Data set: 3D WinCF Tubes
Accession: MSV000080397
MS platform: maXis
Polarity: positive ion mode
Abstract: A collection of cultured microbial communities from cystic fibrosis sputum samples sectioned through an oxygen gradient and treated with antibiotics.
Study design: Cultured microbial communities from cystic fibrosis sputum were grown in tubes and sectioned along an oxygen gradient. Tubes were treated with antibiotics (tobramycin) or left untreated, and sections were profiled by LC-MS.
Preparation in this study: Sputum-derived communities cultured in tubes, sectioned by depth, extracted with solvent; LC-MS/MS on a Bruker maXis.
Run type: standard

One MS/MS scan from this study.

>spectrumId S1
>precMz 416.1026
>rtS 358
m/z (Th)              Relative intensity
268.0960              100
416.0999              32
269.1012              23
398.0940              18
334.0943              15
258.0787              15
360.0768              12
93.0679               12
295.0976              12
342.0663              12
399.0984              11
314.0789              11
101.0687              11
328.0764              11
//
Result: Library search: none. No confident formula.
